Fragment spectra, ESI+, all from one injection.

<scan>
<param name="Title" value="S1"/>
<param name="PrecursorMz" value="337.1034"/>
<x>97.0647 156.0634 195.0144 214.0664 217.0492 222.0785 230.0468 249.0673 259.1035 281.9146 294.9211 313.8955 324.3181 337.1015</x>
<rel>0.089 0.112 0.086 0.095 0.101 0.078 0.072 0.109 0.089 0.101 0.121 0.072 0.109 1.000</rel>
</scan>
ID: Composition C18H18NaO5+; not identified further. Another ion of the same compound would help confirm this. Retention time: 0.9 min.

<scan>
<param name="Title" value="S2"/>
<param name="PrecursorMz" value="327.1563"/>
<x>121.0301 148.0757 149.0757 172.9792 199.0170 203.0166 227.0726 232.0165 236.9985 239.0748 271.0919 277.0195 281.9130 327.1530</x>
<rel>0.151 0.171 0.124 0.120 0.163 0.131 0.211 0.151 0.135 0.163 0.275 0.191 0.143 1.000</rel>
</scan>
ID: Losses from the precursor: C4H8 to 271.0919. Retention time: 0.6 min.

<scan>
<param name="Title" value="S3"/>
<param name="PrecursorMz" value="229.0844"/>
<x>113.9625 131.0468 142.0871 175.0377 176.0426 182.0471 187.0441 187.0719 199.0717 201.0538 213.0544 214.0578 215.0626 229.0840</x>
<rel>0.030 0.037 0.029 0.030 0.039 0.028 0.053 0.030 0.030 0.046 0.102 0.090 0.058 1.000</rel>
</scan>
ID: Composition C14H13O3+; not identified further. A better scan would help confirm this. Retention time: 0.5 min.

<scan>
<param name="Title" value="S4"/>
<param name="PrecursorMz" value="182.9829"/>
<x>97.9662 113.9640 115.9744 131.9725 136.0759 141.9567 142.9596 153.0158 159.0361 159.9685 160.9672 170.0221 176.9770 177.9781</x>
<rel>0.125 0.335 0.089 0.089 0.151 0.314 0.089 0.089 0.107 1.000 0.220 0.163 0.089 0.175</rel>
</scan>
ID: Reads as inorganic or metal-containing ion. A better scan would help confirm this. Confidence 0.78. Retention time: 0.5 min.

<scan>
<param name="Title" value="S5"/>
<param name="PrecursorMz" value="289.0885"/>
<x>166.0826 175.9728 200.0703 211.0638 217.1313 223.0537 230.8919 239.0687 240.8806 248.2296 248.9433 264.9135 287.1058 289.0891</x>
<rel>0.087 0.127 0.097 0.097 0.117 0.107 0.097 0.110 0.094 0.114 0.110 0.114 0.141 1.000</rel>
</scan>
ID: Best ion formula, uncertain: C10H18NaO8+. A better scan would help confirm this. Retention time: 0.6 min.

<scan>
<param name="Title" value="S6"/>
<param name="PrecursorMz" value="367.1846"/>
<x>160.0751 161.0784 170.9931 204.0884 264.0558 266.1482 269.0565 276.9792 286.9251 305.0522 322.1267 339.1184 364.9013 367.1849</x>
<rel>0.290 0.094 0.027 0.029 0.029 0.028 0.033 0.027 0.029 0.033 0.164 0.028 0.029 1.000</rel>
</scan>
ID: C18H27N2O6+; most likely C18H26N2O6 as [M+H]+. No structure assigned. A better scan would help confirm this. Confidence 0.93. Retention time: 0.6 min.
Structure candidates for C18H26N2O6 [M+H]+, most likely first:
CN(C)CCc1c[nH]c2ccc(OC3OC(CO)C(O)C(O)C3O)cc12: 48%
CN(C)CCc1c[nH]c2cc(OC3OC(CO)C(O)C(O)C3O)ccc12: 17%
none of these: 35%
Assigned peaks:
160.0751 C10H10NO+
322.1267 C16H20NO6+ loss of C2H7N
367.1849 C18H27N2O6+ (precursor)

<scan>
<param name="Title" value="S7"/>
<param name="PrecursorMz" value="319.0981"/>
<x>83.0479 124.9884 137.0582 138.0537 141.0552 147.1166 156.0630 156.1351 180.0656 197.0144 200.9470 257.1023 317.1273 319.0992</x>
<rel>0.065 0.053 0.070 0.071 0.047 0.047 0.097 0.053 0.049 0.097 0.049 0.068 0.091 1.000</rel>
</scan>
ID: Best ion formula, uncertain: C11H20NaO9+. Another ion of the same compound would help confirm this. Retention time: 0.5 min.

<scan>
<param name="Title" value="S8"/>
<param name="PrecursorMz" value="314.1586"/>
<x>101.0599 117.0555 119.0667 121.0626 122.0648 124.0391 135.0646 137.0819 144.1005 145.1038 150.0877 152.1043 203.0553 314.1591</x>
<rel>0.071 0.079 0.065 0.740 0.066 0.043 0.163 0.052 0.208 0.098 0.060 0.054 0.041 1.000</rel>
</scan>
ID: Best ion formula, uncertain: C15H24NO6+. A better scan would help confirm this. Retention time: 0.3 min.

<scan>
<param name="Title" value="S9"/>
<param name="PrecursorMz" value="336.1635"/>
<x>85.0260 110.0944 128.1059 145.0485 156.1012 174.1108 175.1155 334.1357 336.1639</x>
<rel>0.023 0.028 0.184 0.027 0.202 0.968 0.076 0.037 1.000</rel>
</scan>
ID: C14H26NO8+; most likely C14H25NO8 as [M+H]+. No structure assigned. Confidence 0.86. Retention time: 0.3 min.
Assigned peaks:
128.1059 C7H14NO+
156.1012 C8H14NO2+ loss of C6H12O6
174.1108 C8H16NO3+ loss of C6H10O5
336.1639 C14H26NO8+ (precursor)

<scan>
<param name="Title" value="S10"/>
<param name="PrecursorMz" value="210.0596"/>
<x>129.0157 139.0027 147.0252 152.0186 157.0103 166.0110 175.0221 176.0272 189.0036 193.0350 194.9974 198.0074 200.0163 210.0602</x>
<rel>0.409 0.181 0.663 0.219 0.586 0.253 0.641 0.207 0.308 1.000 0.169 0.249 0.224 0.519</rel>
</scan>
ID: Best ion formula, uncertain: C6H12NO7+. Much of the strong signal is not assigned to this ion. Retention time: 0.3 min.

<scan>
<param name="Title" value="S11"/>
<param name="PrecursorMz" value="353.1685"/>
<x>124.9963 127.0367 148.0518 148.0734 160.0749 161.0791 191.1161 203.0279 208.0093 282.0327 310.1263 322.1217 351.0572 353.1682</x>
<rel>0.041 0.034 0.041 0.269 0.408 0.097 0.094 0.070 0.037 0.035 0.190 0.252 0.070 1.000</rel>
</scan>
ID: Tentatively CNCCc1c[nH]c2ccc(OC3OC(CO)C(O)C(O)C3O)cc12 or a related isomer (C17H24N2O6, [M+H]+). Confidence 0.58. Retention time: 0.6 min.
Structure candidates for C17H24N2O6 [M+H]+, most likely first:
CNCCc1c[nH]c2ccc(OC3OC(CO)C(O)C(O)C3O)cc12: 58%
CNCCc1c[nH]c2cc(OC3OC(CO)C(O)C(O)C3O)ccc12 (in silico): 3%
none of these: 39%
Assigned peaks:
160.0749 C10H10NO+ loss of C7H15NO5
191.1161 C11H15N2O+ loss of C6H10O5
203.0279 C6H7N2O6+ loss of C11H18
310.1263 C15H20NO6+ loss of C2H5N
353.1682 C17H25N2O6+ (precursor)

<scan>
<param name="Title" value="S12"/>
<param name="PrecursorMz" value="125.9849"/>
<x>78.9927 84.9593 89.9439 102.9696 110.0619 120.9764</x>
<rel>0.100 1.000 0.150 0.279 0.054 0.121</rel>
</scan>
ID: Probably not a sample metabolite as such: calcium adduct ion, CaC3H4NO2+. Confidence 0.89. Retention time: 0.6 min.

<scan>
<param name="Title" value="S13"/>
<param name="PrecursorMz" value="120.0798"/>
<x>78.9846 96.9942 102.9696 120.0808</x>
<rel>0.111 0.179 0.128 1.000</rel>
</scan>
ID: Best ion formula, uncertain: C8H10N+. Retention time: 0.8 min.

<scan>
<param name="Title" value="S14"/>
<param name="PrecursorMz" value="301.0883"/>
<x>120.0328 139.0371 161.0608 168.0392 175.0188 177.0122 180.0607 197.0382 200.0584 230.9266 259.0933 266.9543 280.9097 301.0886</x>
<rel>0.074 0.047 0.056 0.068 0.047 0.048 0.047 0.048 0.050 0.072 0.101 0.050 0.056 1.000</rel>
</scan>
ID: Composition C11H18NaO8+; not identified further. Another ion of the same compound would help confirm this. Retention time: 0.7 min.

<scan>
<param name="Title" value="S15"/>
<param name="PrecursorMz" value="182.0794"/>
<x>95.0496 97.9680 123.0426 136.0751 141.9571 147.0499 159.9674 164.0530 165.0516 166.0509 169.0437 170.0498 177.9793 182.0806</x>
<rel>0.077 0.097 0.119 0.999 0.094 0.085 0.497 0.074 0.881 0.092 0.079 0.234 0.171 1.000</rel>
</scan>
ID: Composition C9H12NO3+; not identified further. A better scan would help confirm this. Retention time: 0.4 min.

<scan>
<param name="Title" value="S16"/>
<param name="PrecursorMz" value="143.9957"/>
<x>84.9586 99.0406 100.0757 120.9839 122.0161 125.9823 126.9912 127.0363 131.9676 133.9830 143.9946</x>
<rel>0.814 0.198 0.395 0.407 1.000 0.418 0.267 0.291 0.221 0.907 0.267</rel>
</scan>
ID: Reads as inorganic or metal-containing ion. A better scan would help confirm this. Confidence 0.67. Retention time: 0.8 min.

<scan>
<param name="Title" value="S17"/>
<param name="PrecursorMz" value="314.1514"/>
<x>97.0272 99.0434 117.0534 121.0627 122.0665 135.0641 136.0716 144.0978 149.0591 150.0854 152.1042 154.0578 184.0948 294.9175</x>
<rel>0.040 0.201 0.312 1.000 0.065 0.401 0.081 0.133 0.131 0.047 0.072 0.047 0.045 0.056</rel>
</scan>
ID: Fragments with one fitting formula: 117.0534 C5H9O3+. Ranked ion formulas (unconfirmed): C17H20N3O3+ (score 0.12, explains 64%). Retention time: 0.4 min.

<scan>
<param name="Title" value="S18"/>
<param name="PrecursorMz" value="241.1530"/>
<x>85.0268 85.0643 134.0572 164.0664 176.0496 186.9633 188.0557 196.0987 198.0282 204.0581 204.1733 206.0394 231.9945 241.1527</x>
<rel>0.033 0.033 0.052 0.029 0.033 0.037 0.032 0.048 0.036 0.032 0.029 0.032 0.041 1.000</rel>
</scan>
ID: Best ion formula, uncertain: C12H21N2O3+. A better scan would help confirm this. Retention time: 0.4 min.

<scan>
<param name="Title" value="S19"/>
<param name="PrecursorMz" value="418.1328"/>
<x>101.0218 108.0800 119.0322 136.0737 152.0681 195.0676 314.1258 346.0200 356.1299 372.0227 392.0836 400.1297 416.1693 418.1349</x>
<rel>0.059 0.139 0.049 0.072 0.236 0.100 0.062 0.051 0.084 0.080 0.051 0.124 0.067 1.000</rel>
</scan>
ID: Best ion formula, uncertain: C17H24NO11+. A better scan would help confirm this. Retention time: 0.9 min.

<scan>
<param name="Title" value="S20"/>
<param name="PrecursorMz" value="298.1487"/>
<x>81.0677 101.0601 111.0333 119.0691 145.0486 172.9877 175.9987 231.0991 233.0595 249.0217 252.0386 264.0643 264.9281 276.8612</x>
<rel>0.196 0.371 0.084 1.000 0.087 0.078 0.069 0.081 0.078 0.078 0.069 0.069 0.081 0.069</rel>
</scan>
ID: Fragments with one fitting formula: 119.0691 C5H11O3+. Retention time: 1.0 min.

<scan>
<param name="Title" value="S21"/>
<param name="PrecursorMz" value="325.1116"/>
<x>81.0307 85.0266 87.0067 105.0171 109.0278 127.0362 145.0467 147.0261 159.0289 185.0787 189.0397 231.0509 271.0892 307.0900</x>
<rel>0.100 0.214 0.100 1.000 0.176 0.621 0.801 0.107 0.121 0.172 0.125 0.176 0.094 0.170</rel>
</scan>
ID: Composition C12H21O10+; not identified further. A better scan would help confirm this. Much of the strong signal is not assigned to this ion. Retention time: 1.1 min.

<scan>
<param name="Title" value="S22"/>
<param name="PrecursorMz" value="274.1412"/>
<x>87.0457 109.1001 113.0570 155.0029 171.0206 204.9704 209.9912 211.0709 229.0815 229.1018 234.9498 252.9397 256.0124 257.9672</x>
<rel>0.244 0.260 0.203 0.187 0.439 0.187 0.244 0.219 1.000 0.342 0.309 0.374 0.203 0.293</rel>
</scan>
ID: Best ion formula, uncertain: C16H20NO3+. A better scan would help confirm this. Much of the strong signal is not assigned to this ion. Retention time: 0.7 min.

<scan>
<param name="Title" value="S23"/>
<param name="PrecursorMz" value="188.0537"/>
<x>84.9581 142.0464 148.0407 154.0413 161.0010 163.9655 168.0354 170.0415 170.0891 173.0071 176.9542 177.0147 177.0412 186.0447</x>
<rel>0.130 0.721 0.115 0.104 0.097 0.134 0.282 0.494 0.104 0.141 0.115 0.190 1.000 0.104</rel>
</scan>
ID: Composition C7H10NO5+; not identified further. A better scan would help confirm this. Much of the strong signal is not assigned to this ion. Retention time: 0.4 min.

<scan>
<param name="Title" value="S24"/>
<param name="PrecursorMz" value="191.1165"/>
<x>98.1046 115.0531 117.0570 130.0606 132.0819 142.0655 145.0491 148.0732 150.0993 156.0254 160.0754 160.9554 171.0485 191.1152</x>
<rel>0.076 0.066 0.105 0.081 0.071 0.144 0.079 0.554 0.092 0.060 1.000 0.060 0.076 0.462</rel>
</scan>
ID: C11H15N2O+; most likely C11H14N2O as [M+H]+. No structure assigned. A better scan would help confirm this. Confidence 0.87. Retention time: 0.8 min.
Structure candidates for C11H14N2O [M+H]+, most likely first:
N-Methylserotonin, CNCCc1c[nH]c2ccc(O)cc12: 32%
Norpsilocin, CNCCc1c[nH]c2cccc(O)c12: 12%
none of these: 56%
Assigned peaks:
115.0531 C9H7+ loss of C2H8N2O
132.0819 C9H10N+ loss of C2H5NO
142.0655 C10H8N+ loss of CH7NO
160.0754 C10H10NO+ loss of CH5N

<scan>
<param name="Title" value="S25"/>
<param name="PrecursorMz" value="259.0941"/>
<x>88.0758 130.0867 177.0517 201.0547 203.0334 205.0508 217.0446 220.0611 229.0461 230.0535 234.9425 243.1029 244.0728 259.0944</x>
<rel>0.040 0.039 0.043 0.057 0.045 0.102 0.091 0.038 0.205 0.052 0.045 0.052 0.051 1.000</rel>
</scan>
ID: Composition C15H15O4+; not identified further. A better scan would help confirm this. Retention time: 1.0 min.

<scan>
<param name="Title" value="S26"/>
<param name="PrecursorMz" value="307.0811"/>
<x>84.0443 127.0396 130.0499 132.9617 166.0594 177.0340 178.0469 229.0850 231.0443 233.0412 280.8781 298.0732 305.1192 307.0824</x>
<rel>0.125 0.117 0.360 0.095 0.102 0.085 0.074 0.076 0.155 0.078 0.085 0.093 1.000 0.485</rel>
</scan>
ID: Fragments with one fitting formula: 130.0499 C5H8NO3+, 84.0443 C4H6NO+. Retention time: 0.4 min.

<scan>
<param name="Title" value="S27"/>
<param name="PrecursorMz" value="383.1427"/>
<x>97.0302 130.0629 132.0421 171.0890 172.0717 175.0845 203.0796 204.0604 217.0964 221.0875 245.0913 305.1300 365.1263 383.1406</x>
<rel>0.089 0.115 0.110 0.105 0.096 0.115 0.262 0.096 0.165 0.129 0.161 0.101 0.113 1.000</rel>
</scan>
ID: C17H23N2O8+; most likely C17H22N2O8 as [M+H]+. No structure assigned. A better scan would help confirm this. Confidence 0.83. Retention time: 0.6 min.
Assigned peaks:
203.0796 C11H11N2O2+ loss of C6H12O6
217.0964 C12H13N2O2+ loss of C5H10O6
245.0913 C13H13N2O3+ loss of C4H10O5
383.1406 C17H23N2O8+ (precursor)

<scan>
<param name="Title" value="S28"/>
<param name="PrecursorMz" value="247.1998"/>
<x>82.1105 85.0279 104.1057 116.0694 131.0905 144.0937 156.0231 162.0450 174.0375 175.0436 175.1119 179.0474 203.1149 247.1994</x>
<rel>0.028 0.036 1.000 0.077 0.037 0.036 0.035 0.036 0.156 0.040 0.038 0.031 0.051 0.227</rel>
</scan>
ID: Fragments with one fitting formula: 116.0694 C5H10NO2+, 104.1057 C5H14NO+. Retention time: 0.3 min.

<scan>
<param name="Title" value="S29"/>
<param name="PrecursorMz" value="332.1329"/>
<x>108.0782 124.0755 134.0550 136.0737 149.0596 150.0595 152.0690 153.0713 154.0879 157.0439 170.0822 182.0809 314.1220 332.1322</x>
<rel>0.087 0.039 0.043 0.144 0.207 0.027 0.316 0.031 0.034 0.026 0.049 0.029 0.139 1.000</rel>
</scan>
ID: C14H22NO8+; most likely C14H21NO8 as [M+H]+. No structure assigned. A better scan would help confirm this. Confidence 0.75. Retention time: 0.4 min.
Assigned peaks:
124.0755 C7H10NO+
149.0596 C9H9O2+ loss of C5H13NO6
152.0690 C8H10NO2+ loss of C6H12O6
170.0822 C8H12NO3+ loss of C6H10O5
182.0809 C9H12NO3+ loss of C5H10O5
314.1220 C14H20NO7+ loss of H2O
332.1322 C14H22NO8+ (precursor)

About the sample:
Organism or sample type: Citrus sinensis
Instrument: maXis 4G
Preparation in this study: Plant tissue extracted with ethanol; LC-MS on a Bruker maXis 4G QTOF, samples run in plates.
Material: Roots
Hlb disease rating: 4
Genotype: rootstock: Cleopatra Mandarin
Strain: Temple
Dataset: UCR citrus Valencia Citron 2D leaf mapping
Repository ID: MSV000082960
